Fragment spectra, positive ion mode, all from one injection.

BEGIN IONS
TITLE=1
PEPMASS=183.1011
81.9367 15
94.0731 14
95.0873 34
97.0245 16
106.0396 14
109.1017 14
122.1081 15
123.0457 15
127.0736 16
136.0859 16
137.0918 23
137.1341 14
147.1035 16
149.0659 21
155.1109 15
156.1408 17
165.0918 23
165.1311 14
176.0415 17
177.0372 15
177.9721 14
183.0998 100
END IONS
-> Fragments with one fitting formula: 165.0918 C10H13O2+, 109.1017 C8H13+. Eluted at 3.5 min.

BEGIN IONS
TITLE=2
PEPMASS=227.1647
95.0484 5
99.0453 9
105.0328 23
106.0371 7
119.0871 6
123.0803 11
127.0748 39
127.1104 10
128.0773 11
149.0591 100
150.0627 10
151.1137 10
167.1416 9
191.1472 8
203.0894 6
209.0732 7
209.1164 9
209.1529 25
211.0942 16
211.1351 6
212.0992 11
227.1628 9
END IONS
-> Ion formula probably C13H23O3+. A better scan would help confirm this. Some main peaks are unassigned, so the spectrum may be mixed. Eluted at 3.6 min.

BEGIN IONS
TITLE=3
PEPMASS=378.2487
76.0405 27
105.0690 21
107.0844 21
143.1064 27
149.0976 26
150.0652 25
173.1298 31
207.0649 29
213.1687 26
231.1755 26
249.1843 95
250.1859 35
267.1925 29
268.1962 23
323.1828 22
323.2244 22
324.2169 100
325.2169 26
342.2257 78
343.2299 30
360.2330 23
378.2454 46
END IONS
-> Ion formula probably C18H36NO7+. Eluted at 2.8 min.

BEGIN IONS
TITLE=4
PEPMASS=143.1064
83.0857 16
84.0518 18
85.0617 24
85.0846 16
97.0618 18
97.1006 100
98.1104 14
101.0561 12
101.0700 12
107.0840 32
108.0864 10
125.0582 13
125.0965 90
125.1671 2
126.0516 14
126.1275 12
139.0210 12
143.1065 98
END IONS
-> The ion is C8H15O2+. A better scan would help confirm this. Estimated probability 0.95. Eluted at 3.4 min.
Fragment ions: 83.0857 = C6H11+ (C2H4O2 lost) | 97.1006 = C7H13+ (CH2O2 lost) | 125.0965 = C8H13O+ (H2O lost) | 143.1065 = C8H15O2+ precursor
Possible structures for C8H14O2 [M+H]+ (probability): 4,6-dimethyloxepan-2-one, CC1COC(=O)CC(C)C1: 0.10 | CCCC1CCCC(=O)O1: 0.09 | 4-butyloxolan-2-one, CCCCC1COC(=O)C1: 0.07 | gamma-Octanolactone, CCCCC1CCC(=O)O1: 0.06 | none of these: 0.68

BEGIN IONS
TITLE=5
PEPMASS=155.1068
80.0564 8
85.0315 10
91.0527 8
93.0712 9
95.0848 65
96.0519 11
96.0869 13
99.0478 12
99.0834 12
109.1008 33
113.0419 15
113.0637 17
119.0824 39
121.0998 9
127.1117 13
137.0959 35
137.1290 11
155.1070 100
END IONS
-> The ion is C9H15O2+. A better scan would help confirm this. Eluted at 3.7 min.

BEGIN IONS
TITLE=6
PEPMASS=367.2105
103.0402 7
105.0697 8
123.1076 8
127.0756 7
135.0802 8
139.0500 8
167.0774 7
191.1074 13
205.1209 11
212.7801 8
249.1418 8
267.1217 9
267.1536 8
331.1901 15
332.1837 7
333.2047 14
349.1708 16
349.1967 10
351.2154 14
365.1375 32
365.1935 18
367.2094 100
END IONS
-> Ion formula probably C18H32NaO6+. A better scan would help confirm this. Eluted at 3.2 min.

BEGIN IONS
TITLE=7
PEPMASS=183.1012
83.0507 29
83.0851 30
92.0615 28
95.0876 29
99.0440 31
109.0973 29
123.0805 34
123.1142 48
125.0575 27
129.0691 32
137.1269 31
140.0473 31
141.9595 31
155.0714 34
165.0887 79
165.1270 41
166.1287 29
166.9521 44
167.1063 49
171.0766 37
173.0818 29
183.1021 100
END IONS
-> Ion formula probably C10H15O3+. Eluted at 3.5 min.

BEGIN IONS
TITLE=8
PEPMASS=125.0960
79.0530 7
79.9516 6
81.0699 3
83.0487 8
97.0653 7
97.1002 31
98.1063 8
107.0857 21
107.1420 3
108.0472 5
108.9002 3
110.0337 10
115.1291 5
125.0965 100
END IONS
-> The ion is C8H13O+. A better scan would help confirm this. Estimated probability 0.96. Eluted at 2.8 min.
Fragment ions: 81.0699 = C6H9+ (C2H4O lost) | 83.0487 = C5H7O+ (C3H6 lost) | 97.0653 = C6H9O+ (C2H4 lost) | 97.1002 = C7H13+ (CO lost) | 107.0857 = C8H11+ (H2O lost) | 125.0965 = C8H13O+ precursor

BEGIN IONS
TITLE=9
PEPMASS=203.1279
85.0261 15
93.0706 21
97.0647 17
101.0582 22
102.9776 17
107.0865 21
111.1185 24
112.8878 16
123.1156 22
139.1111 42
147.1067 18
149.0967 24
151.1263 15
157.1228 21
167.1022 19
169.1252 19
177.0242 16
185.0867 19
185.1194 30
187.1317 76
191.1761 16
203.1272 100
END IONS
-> The ion is C10H19O4+. Eluted at 3.6 min.

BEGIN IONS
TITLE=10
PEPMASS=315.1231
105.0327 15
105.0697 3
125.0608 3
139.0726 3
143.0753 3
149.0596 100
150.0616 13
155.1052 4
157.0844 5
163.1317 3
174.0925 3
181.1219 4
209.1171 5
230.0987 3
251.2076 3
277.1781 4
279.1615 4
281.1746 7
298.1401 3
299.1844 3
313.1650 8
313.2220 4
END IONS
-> C18H19O5+; most likely C18H18O5 as [M+H]+. No structure assigned. Estimated probability 0.89. Eluted at 3.8 min.
Fragment ions: 105.0327 = C7H5O+ | 149.0596 = C9H9O2+
Possible structures for C18H18O5 [M+H]+ (probability): Diethylene glycol dibenzoate, O=C(OCCOCCOC(=O)c1ccccc1)c1ccccc1: 0.43 | none of these: 0.57

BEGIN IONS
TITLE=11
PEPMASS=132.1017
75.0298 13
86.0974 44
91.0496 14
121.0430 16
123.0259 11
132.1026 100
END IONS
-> C6H14NO2+; most likely C6H13NO2 as [M+H]+. No structure assigned. Eluted at 2.8 min.

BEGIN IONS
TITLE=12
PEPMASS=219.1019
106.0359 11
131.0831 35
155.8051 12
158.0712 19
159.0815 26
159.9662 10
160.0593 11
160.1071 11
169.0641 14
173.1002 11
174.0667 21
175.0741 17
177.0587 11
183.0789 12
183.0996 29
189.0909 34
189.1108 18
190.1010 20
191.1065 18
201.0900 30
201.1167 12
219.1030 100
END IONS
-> The ion is C13H15O3+. Eluted at 2.8 min.

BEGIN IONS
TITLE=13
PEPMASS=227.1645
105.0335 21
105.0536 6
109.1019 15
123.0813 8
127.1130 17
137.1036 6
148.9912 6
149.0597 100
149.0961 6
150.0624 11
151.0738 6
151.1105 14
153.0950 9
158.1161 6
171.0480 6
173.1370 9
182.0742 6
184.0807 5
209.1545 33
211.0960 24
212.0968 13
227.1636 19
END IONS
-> The ion is C13H23O3+. A better scan would help confirm this. Some main peaks are unassigned, so the spectrum may be mixed. Eluted at 3.5 min.

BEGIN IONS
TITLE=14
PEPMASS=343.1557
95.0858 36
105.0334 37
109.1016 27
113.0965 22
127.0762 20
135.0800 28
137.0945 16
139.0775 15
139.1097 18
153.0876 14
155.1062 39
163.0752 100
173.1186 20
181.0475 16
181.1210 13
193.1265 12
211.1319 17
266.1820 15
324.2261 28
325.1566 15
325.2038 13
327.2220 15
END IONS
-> C20H23O5+; most likely C20H22O5 as [M+H]+. No structure assigned. Estimated probability 0.81. Eluted at 3.6 min.
Fragment ions: 95.0858 = C7H11+ | 105.0334 = C7H5O+ | 109.1016 = C8H13+ | 113.0965 = C7H13O+ | 127.0762 = C7H11O2+ | 135.0800 = C9H11O+ | 155.1062 = C9H15O2+ | 163.0752 = C10H11O2+ | 211.1319 = C12H19O3+
Possible structures for C20H22O5 [M+H]+ (probability): Di(propylene glycol) dibenzoate, CC(COCC(C)OC(=O)c1ccccc1)OC(=O)c1ccccc1: 0.40 | 3-(3-benzoyloxypropoxy)propyl benzoate, O=C(OCCCOCCCOC(=O)c1ccccc1)c1ccccc1: 0.13 | 2-(2-benzoyloxypropoxy)propyl benzoate, CC(COC(=O)c1ccccc1)OCC(C)OC(=O)c1ccccc1: 0.09 | CCCc1cc(C(=O)Cc2ccc3c(c2)OCCCO3)c(O)cc1O: 0.06 | none of these: 0.32

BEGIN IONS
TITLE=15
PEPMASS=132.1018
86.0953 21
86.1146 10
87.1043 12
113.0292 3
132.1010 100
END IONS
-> The ion is C6H14NO2+. A better scan would help confirm this. Eluted at 3.8 min.

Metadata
Species: Homo sapiens
Instrument: maXis
Preparation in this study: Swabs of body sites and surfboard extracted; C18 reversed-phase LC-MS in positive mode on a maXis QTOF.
Method: C18 reversed phase, positive mode, maXis
Material: skin swab: Ear
Dataset: Surferbiome Ireland
